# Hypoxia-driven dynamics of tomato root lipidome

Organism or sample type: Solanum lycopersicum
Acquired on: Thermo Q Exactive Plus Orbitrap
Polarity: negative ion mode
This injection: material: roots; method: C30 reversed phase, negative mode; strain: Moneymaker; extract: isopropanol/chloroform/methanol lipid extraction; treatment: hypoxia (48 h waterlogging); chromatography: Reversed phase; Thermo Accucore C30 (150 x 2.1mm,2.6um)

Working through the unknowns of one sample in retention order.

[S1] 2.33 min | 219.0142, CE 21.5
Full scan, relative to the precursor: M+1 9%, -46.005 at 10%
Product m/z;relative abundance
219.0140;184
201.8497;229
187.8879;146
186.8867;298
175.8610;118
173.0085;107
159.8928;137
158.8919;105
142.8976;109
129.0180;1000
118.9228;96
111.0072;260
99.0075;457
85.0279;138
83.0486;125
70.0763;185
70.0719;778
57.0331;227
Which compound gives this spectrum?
Tentative composition C7H7O8-.

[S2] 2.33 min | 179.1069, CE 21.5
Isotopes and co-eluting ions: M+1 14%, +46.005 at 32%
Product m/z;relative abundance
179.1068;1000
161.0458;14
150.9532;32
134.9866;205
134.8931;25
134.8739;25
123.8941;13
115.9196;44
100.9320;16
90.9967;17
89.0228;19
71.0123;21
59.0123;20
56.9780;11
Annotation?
Likely inorganic or metal-containing ion.

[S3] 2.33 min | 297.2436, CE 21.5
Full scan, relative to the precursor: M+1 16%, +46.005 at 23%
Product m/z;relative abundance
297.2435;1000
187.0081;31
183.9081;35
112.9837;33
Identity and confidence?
The ion is C18H33O3-.

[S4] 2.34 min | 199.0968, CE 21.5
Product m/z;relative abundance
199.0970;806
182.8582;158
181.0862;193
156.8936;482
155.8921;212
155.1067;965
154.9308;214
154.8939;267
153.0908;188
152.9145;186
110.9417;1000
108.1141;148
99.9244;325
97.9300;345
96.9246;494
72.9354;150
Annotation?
Tentative composition C10H15O4-. This scan alone may not settle the call. The spectrum may be mixed.

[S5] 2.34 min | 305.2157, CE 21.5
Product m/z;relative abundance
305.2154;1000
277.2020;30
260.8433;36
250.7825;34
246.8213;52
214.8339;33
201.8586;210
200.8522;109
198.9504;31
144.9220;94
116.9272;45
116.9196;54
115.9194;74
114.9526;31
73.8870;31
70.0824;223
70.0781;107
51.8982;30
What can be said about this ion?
The ion is C16H33O3S-. This scan alone may not settle the call. The spectrum may be mixed.

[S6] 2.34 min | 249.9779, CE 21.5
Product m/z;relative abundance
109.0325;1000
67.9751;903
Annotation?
Likely inorganic or metal-containing ion. This scan alone may not settle the call. The spectrum may be mixed.

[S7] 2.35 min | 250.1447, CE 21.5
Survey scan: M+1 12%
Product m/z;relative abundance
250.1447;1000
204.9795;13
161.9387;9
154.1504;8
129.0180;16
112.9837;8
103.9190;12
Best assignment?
Likely inorganic or metal-containing ion. This scan alone may not settle the call.

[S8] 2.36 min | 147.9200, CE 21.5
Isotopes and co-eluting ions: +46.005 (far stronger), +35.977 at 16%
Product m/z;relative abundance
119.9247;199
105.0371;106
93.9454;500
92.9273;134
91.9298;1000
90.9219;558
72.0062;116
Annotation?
Likely inorganic or metal-containing ion.
